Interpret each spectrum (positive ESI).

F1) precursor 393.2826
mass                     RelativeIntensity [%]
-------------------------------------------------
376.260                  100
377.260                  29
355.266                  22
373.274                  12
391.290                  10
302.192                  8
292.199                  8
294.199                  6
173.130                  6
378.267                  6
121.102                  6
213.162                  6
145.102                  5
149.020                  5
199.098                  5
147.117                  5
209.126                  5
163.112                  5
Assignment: By mass alone: 145.102 C11H13+, 121.102 C9H13+. No confident formula. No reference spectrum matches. Retention 304 s.

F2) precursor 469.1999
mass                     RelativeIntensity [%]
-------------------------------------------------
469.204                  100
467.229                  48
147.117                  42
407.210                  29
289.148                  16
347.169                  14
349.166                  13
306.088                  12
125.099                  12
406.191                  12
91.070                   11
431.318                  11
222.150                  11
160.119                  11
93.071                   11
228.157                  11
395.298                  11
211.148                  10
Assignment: By mass alone: 147.117 C11H15+. No confident formula. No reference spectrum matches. Retention 297 s.

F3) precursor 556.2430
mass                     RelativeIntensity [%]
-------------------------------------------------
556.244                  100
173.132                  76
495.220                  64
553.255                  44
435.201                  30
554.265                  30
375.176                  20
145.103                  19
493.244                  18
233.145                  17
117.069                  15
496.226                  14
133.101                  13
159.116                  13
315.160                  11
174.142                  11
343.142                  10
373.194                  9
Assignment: By mass alone: 173.132 C13H17+, 117.069 C9H9+. No confident formula. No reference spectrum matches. Retention 311 s.

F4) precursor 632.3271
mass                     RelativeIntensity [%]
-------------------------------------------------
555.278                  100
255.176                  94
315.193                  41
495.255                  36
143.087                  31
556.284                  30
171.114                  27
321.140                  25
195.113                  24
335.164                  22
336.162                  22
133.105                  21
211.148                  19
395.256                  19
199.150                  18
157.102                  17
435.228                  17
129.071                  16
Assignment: Tentative composition C30H50NO13+. This scan alone may not settle the call. Retention 319 s.

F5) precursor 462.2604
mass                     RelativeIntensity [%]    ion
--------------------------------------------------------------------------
147.117                  100                      C11H15+
385.224                  58                       C23H31NO4+•
387.203                  35                       C22H29NO5+•
205.156                  28
391.145                  23
265.176                  22                       C11H25N2O5+ (loss of C13H11NO)
145.102                  21
119.086                  21                       C9H11+
325.199                  19                       C16H27N3O4+•
105.071                  16                       C8H9+
187.148                  14                       C14H19+
81.070                   13                       C6H9+
207.137                  10
159.116                  10                       C12H15+
326.200                  9
133.101                  9
462.259                  9                        C24H36N3O6+ precursor
135.116                  9                        C10H15+
Assignment: Tentative composition C24H36N3O6+. Estimated probability 0.58. Retention 302 s.
Possible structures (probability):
  0.38 Strophanthidin semicarbazide, CC12CCC3C(CCC4(O)CC(O)CCC34C=NNC(N)=O)C1(O)CCC2C1=CC(=O)OC1 as [M+H]+
  0.04 C=C1CCC2C(C)(CO)C(O)CCC2(C)C1CC(C1=CCOC1=O)n1ccc(=O)[nH]c1=O as [M+NH4]+
  0.58 none of these

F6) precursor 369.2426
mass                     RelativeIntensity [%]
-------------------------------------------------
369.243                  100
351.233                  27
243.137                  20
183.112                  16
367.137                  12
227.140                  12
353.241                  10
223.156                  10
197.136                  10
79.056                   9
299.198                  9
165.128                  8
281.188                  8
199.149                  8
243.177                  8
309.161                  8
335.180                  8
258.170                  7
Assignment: Composition C24H33O3+; not identified further. Possibly formed in the source. Retention 268 s.

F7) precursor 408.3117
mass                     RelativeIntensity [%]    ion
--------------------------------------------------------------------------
391.283                  100                      C24H39O4+ (loss of NH3)
355.265                  59                       C24H35O2+ (loss of 2 H2O + NH3)
392.289                  21
373.271                  18
356.271                  16                       C24H36O2+•
131.084                  11
187.151                  11
175.152                  10
357.272                  10
273.192                  9
177.128                  8                        C12H17O+
159.116                  8                        C12H15+
269.167                  8
337.249                  8
193.162                  7
374.275                  6
135.119                  6
193.115                  6
Assignment: Ion C24H42NO4+, likely [M+NH4]+ of C24H38O4; structure open. Class: Steroids and steroid derivatives. Estimated probability 0.87. Retention 302 s.

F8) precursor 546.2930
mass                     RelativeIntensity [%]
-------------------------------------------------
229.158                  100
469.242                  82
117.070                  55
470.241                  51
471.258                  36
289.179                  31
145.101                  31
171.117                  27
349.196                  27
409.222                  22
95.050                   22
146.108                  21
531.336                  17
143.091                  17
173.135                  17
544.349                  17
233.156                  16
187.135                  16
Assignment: By mass alone: 171.117 C13H15+, 145.101 C11H13+, 117.070 C9H9+, 95.050 C6H7O+. Ranked ion formulas (unconfirmed): C30H39F3N3O3+, score 0.15. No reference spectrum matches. Retention 308 s.

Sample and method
Source: Homo sapiens
Acquired on: maXis
Study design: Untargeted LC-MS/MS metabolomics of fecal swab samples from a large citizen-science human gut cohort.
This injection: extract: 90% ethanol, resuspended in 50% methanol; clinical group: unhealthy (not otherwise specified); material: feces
Project: AmericanGut3K dataset
Keywords: Fecal
